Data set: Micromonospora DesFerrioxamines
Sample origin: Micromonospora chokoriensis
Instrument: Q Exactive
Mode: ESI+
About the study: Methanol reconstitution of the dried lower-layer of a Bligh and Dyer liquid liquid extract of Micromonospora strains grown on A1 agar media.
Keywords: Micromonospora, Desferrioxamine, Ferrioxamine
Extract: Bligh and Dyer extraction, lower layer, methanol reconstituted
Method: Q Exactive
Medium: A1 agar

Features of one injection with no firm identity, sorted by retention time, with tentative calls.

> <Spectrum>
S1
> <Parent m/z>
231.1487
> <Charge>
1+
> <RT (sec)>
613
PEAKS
peak 144.081 100 = C10H10N+ (loss of C4H9NO)
peak 231.149 15 = C14H19N2O+ (precursor)
peak 214.122 11 = C14H16NO+ (loss of NH3)
peak 191.070 7
peak 145.084 4
Assignment: Tentatively tryptamine-C4:0, CCCC(=O)NCCc1c[nH]c2ccccc12 or a related isomer (C14H18N2O, [M+H]+). Class: Indoles and derivatives. Estimated probability 0.52.

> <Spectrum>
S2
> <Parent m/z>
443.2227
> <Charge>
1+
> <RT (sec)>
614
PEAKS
peak 443.223 100 = C16H32N6NaO7+ (precursor)
peak 381.185 29 = C14H26N6NaO5+ (loss of C2H6O2)
peak 413.212 17 = C15H30N6NaO6+ (loss of CH2O)
peak 383.201 9 = C14H28N6NaO5+ (loss of C2H4O2)
peak 382.189 2
peak 351.175 2 = C13H24N6NaO4+ (loss of C3H8O3)
peak 177.088 2
peak 414.215 2
peak 207.099 1
Assignment: Tentatively COCOCN(COC)c1nc(N(COC)COC)nc(N(COC)COC)n1 or a related isomer (C16H32N6O7, [M+Na]+). Class: Organonitrogen compounds. Estimated probability 0.51.
Structure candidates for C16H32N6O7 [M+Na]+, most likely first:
  COCOCN(COC)c1nc(N(COC)COC)nc(N(COC)COC)n1, p=0.27
  COCN(COC)c1nc(N(COC)COC)nc(N(COC)COCCO)n1 (in silico), p=0.12
  not listed, p=0.61

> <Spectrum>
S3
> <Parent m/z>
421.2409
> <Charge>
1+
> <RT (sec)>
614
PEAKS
peak 177.088 100 = C7H9N6+
peak 207.098 98
peak 381.184 69
peak 283.151 59
peak 152.057 20 = C5H6N5O+
peak 295.062 13
peak 153.041 12 = C5H5N4O2+
peak 321.142 12
peak 89.971 11
peak 107.960 11
peak 215.863 10
peak 113.870 10
peak 160.066 10
peak 72.876 10
peak 63.981 9
peak 52.989 7
Assignment: Likely formula C16H32N6O7 ([M+H]+, ion C16H33N6O7+). Class: Organonitrogen compounds. Another ion of the same compound would help confirm this. Estimated probability 0.80.

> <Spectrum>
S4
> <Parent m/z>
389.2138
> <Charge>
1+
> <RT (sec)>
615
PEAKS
peak 177.088 100 = C7H9N6+
peak 207.099 45 = C8H11N6O+
peak 270.243 19
peak 283.151 8 = C11H19N6O3+
peak 328.096 8
peak 372.086 8
peak 253.141 4 = C10H17N6O2+
peak 84.081 4 = C5H10N+
Assignment: Likely formula C15H28N6O6 ([M+H]+, ion C15H29N6O6+). Estimated probability 0.84.
Structure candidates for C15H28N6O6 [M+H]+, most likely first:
  COCN(COC)c1nc(N(COC)COC)nc(N2COC(C)OC2)n1, p=0.10
  COCN(COC)c1nc(N(COC)COC)nc(N(COC)C(C)=O)n1 (in silico), p=0.03
  not listed, p=0.87

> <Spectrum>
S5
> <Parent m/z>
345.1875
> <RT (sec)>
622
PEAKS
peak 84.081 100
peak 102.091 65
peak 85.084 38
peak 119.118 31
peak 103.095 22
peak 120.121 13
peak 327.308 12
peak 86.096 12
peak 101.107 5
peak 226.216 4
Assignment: Fragments with one fitting formula: 119.118 C5H15N2O+, 102.091 C5H12NO+, 86.096 C5H12N+, 84.081 C5H10N+.

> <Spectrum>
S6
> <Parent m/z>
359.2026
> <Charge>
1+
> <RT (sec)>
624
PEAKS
peak 177.088 100 = C7H9N6+
peak 207.099 38
peak 253.141 6 = C10H17N6O2+
peak 84.081 6 = C5H10N+
peak 298.274 6
Assignment: Composition C14H27N6O5+; not identified further. Class: Organonitrogen compounds. Estimated probability 0.97.
Structure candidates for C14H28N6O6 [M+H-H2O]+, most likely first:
  COCN(CO)c1nc(N(COC)COC)nc(N(COC)COC)n1, p=0.30
  not listed, p=0.70

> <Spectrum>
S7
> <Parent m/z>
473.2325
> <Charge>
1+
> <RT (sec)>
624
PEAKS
peak 473.233 100 = C17H34N6NaO8+ (precursor)
peak 381.185 36 = C14H26N6NaO5+ (loss of C3H8O3)
peak 443.223 31 = C16H32N6NaO7+ (loss of CH2O)
peak 383.201 13 = C14H28N6NaO5+ (loss of C3H6O3)
peak 413.212 9 = C15H30N6NaO6+ (loss of C2H4O2)
peak 177.088 4
peak 414.322 4
peak 207.099 4
peak 283.151 3
peak 444.226 3
peak 382.188 3
peak 116.070 2 = C5H10NO2+
peak 107.049 2 = C7H7O+
peak 351.175 2
Assignment: Best ion formula, uncertain: C17H34N6NaO8+. Estimated probability 0.67.

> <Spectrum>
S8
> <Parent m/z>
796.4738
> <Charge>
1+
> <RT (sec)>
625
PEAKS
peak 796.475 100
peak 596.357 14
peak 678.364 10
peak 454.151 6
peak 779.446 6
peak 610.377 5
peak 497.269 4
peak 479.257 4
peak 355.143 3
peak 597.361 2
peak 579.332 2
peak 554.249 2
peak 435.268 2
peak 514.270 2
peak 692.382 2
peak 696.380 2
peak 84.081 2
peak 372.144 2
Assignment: Fragments with one fitting formula: 84.081 C5H10N+.

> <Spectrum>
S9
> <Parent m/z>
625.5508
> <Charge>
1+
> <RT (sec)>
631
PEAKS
peak 115.087 100 = C5H11N2O+
peak 365.316 37 = C22H41N2O2+
peak 70.065 24 = C4H8N+
peak 383.327 24 = C22H43N2O3+
peak 351.300 20 = C21H39N2O2+
peak 369.311 12 = C21H41N2O3+
peak 625.551 10 = C37H73N2O5+ (precursor)
peak 337.285 8 = C20H37N2O2+
peak 347.305 7
peak 366.300 6 = C22H40NO3+
peak 355.295 5 = C20H39N2O3+
peak 366.320 4
peak 357.310 4 = C20H41N2O3+
peak 116.071 4 = C5H10NO2+
Assignment: Likely formula C37H72N2O5 ([M+H]+, ion C37H73N2O5+). Class: Carboxylic acids and derivatives. Estimated probability 0.97.
Structure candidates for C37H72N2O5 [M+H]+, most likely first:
  Ornithine-containing lipid, CC(C)CCCCCCCCCCCC(=O)OC(CCCCCCCCCCCC(C)C)CC(=O)NC(CCCN)C(=O)O, p=0.19
  CCCCCCCCCCCCCCC(CC(=O)NC(CCCN)C(=O)O)OC(=O)CCCCCCCCCCCC(C)C (in silico), p=0.05
  not listed, p=0.76

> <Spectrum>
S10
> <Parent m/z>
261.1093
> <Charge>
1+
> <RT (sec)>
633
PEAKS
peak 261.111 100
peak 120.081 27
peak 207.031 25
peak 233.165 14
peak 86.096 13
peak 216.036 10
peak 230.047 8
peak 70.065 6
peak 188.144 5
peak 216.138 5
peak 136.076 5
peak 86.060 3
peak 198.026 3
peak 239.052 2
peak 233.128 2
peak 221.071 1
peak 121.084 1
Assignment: Fragments with one fitting formula: 136.076 C8H10NO+, 120.081 C8H10N+, 86.096 C5H12N+, 86.060 C4H8NO+, 70.065 C4H8N+.

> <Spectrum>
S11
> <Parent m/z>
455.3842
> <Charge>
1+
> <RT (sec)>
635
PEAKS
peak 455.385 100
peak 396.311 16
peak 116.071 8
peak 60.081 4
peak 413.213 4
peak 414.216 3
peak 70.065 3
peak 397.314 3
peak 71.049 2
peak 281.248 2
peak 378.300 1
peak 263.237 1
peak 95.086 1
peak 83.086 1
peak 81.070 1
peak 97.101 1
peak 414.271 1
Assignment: Precursor loses C3H9N to 396.311. Tentative formulas, best first: C26H51N2O4+, score 0.78. If right, neutral C26H50N2O4, [M+H]+. Under C26H51N2O4+: fragment formulas: 396.311 C23H42NO4+, 378.300 C23H40NO3+, 281.248 C18H33O2+, 263.237 C18H31O+, 116.071 C5H10NO2+, 97.101 C7H13+, 95.086 C7H11+, 83.086 C6H11+, 81.070 C6H9+, 71.049 C4H7O+, 70.065 C4H8N+, 60.081 C3H10N+.

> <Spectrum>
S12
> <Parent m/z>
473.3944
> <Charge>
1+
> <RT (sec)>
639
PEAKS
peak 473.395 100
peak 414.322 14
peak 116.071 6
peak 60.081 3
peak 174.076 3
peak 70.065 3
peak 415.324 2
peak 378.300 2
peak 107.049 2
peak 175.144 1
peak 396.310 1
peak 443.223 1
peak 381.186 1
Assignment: Precursor loses C3H9N to 414.322. Tentative formulas, best first: C26H53N2O5+, score 0.77. Under C26H53N2O5+: main product ions: 414.322 C23H44NO5+, 396.310 C23H42NO4+, 378.300 C23H40NO3+, 175.144 C8H19N2O2+, 174.076 C7H12NO4+, 116.071 C5H10NO2+, 107.049 C7H7O+, 70.065 C4H8N+, 60.081 C3H10N+.

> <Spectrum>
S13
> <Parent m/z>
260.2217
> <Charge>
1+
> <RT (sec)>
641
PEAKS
peak 88.076 100 = C4H10NO+
peak 106.086 98 = C4H12NO2+ (piece *N(CCO)CCO)
peak 199.169 51 = C12H23O2+ (loss of C2H7NO)
peak 260.222 49 = C14H30NO3+ (precursor)
peak 70.065 12 = C4H8N+
peak 120.081 11 = C8H10N+
peak 86.096 4 = C5H12N+
peak 242.211 4 = C14H28NO2+ (loss of H2O)
Assignment: Likely N,N-bis(2-hydroxyethyl)decanamide, CCCCCCCCCC(=O)N(CCO)CCO (C14H29NO3, [M+H]+). Class: Fatty Acyls. Estimated probability 0.76.
Structure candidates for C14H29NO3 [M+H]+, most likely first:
  N,N-bis(2-hydroxyethyl)decanamide, CCCCCCCCCC(=O)N(CCO)CCO, p=0.76
  not listed, p=0.24

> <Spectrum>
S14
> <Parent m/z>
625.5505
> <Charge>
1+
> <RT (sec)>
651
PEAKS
peak 115.087 100 = C5H11N2O+
peak 365.315 37 = C22H41N2O2+
peak 383.326 24 = C22H43N2O3+
peak 70.065 24 = C4H8N+
peak 351.300 19 = C21H39N2O2+
peak 369.310 11 = C21H41N2O3+
peak 625.550 8 = C37H73N2O5+ (precursor)
peak 337.284 6
peak 347.305 6
peak 366.299 6 = C22H40NO3+
peak 357.310 5 = C20H41N2O3+
peak 116.070 4 = C5H10NO2+
peak 251.237 4 = C17H31O+
Assignment: Likely formula C37H72N2O5 ([M+H]+, ion C37H73N2O5+). Class: Carboxylic acids and derivatives. Estimated probability 0.97.
Structure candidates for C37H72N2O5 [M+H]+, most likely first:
  Ornithine-containing lipid, CC(C)CCCCCCCCCCCC(=O)OC(CCCCCCCCCCCC(C)C)CC(=O)NC(CCCN)C(=O)O, p=0.19
  CCCCCCCCCCCCCCC(CC(=O)NC(CCCN)C(=O)O)OC(=O)CCCCCCCCCCCC(C)C (in silico), p=0.05
  not listed, p=0.76

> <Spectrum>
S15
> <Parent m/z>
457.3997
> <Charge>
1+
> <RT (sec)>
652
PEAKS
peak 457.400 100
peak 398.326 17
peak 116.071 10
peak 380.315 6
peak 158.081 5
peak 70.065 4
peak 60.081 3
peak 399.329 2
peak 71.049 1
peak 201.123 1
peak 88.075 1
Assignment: Precursor loses C3H9N to 398.326. Tentative formulas, best first: C26H53N2O4+, score 0.77. If right, neutral C26H52N2O4, [M+H]+. Under C26H53N2O4+: main product ions: 398.326 C23H44NO4+, 380.315 C23H42NO3+, 201.123 C9H17N2O3+, 158.081 C7H12NO3+, 116.071 C5H10NO2+, 88.075 C4H10NO+, 71.049 C4H7O+, 70.065 C4H8N+, 60.081 C3H10N+.

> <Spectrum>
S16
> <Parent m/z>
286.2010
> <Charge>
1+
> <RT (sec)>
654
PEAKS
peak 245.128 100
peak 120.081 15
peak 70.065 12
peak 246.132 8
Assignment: Fragments with one fitting formula: 70.065 C4H8N+.

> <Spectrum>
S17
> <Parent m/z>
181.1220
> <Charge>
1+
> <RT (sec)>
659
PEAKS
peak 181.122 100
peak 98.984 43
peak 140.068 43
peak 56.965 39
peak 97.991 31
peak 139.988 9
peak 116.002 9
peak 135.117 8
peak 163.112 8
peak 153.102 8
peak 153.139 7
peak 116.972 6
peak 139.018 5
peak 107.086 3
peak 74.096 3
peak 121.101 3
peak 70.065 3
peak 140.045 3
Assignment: Best ion formula, uncertain: C11H17O2+. Much of the strong signal is not assigned to this ion.

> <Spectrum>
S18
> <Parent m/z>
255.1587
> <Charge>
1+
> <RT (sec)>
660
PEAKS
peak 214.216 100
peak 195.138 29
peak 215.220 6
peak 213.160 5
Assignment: Composition C14H23O4+; not identified further. This scan alone may not settle the call. Much of the strong signal is not assigned to this ion.

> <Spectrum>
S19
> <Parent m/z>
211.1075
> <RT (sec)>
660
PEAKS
peak 211.108 100 = C10H15N2O3+ (precursor)
peak 70.065 18 = C4H8N+
peak 183.149 9
peak 169.097 7 = C8H13N2O2+ (loss of C2H2O)
peak 171.076 7 = C7H11N2O3+ (loss of C3H4)
peak 86.096 6 = C5H12N+
peak 128.951 4
peak 170.096 4
peak 171.113 4
peak 86.060 3 = C4H8NO+
peak 98.060 2 = C5H8NO+
peak 141.102 1 = C7H13N2O+ (loss of C3H2O2)
peak 114.091 1 = C6H12NO+ (loss of C4H3NO2)
peak 194.118 1
peak 138.128 1
peak 146.962 1
peak 169.086 1 = C9H13O3+ (loss of CH2N2)
peak 170.081 1 = C8H12NO3+ (loss of C2H3N)
Assignment: Best ion formula, uncertain: C10H15N2O3+. Estimated probability 0.61.
Structure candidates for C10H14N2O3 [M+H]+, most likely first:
  Cyclic-Pro-hyp, O=C1C2CC(O)CN2C(=O)C2CCCN12, p=0.10
  not listed, p=0.90

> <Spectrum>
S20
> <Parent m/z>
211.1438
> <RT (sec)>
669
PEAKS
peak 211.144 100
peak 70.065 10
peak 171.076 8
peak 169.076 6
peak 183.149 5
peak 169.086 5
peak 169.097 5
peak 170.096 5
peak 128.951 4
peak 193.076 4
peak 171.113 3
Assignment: Likely formula C11H18N2O2 ([M+H]+, ion C11H19N2O2+).

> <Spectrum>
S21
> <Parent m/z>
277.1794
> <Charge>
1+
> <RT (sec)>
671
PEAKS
peak 277.180 100 = C17H25O3+ (precursor)
peak 235.169 44 = C15H23O2+ (loss of C2H2O)
peak 236.173 5
Assignment: Likely formula C17H24O3 ([M+H]+, ion C17H25O3+). Estimated probability 0.73.
Structure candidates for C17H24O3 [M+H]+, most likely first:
  (3,6-ditert-butyl-2-formylphenyl) acetate, CC(=O)Oc1c(C(C)(C)C)ccc(C(C)(C)C)c1C=O, p=0.09
  (2,6-ditert-butyl-4-formylphenyl) acetate, CC(=O)Oc1c(C(C)(C)C)cc(C=O)cc1C(C)(C)C, p=0.04
  CC(=O)OC=C1C=C(C(C)(C)C)C(=O)C(C(C)(C)C)=C1, p=0.03
  not listed, p=0.84

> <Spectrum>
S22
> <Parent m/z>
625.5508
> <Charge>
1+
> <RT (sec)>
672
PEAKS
peak 115.087 100 = C5H11N2O+
peak 365.316 34 = C22H41N2O2+
peak 383.326 24 = C22H43N2O3+
peak 70.065 23 = C4H8N+
peak 351.300 19 = C21H39N2O2+
peak 369.311 13 = C21H41N2O3+
peak 625.551 8 = C37H73N2O5+ (precursor)
peak 347.305 7
peak 337.284 7 = C20H37N2O2+
peak 357.311 5 = C20H41N2O3+
peak 366.300 5 = C22H40NO3+
peak 355.295 4 = C20H39N2O3+
peak 141.066 4 = C6H9N2O2+
peak 116.071 4 = C5H10NO2+
Assignment: Likely formula C37H72N2O5 ([M+H]+, ion C37H73N2O5+). Class: Carboxylic acids and derivatives. Estimated probability 0.97.
Structure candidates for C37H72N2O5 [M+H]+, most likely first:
  Ornithine-containing lipid, CC(C)CCCCCCCCCCCC(=O)OC(CCCCCCCCCCCC(C)C)CC(=O)NC(CCCN)C(=O)O, p=0.19
  CCCCCCCCCCCCCCC(CC(=O)NC(CCCN)C(=O)O)OC(=O)CCCCCCCCCCCC(C)C (in silico), p=0.05
  not listed, p=0.76

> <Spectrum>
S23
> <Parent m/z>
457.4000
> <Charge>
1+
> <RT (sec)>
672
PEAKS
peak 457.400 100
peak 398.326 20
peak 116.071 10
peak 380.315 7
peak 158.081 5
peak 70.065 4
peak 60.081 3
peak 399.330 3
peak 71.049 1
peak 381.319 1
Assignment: Precursor loses C3H9N to 398.326. Fragments with one fitting formula: 158.081 C7H12NO3+, 116.071 C5H10NO2+, 71.049 C4H7O+, 70.065 C4H8N+, 60.081 C3H10N+. Tentative formulas, best first: C26H53N2O4+, score 0.47.

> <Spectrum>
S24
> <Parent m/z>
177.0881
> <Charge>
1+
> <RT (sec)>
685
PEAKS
peak 177.088 100 = C7H9N6+ (precursor)
peak 136.062 19 = C5H6N5+ (loss of C2H3N)
peak 137.046 10
peak 69.045 9 = C3H5N2+
peak 136.022 8
peak 96.056 7 = C4H6N3+ (loss of C3H3N3)
peak 136.076 3
peak 148.062 2 = C6H6N5+ (loss of CH3N)
peak 150.077 1 = C6H8N5+ (loss of HCN)
peak 123.067 1 = C5H7N4+ (loss of C2H2N2)
peak 135.092 1
peak 121.101 1
peak 82.040 1 = C3H4N3+ (loss of C4H5N3)
peak 110.035 1
Assignment: Best ion formula, uncertain: C7H9N6+. Estimated probability 0.59.

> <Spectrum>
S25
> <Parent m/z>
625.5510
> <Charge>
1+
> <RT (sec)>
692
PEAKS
peak 115.087 100 = C5H11N2O+
peak 365.316 34 = C22H41N2O2+
peak 70.065 24 = C4H8N+
peak 383.327 23 = C22H43N2O3+
peak 351.300 18 = C21H39N2O2+
peak 369.311 12 = C21H41N2O3+
peak 625.551 8 = C37H73N2O5+ (precursor)
peak 337.284 7 = C20H37N2O2+
peak 347.305 6
peak 366.300 5 = C22H40NO3+
peak 357.311 5 = C20H41N2O3+
peak 116.071 4 = C5H10NO2+
peak 366.320 4
peak 401.338 4 = C22H45N2O4+
peak 355.295 4 = C20H39N2O3+
Assignment: Likely formula C37H72N2O5 ([M+H]+, ion C37H73N2O5+). Class: Carboxylic acids and derivatives. Estimated probability 0.97.
Structure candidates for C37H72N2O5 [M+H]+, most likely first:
  Ornithine-containing lipid, CC(C)CCCCCCCCCCCC(=O)OC(CCCCCCCCCCCC(C)C)CC(=O)NC(CCCN)C(=O)O, p=0.19
  CCCCCCCCCCCCCCC(CC(=O)NC(CCCN)C(=O)O)OC(=O)CCCCCCCCCCCC(C)C (in silico), p=0.05
  not listed, p=0.76
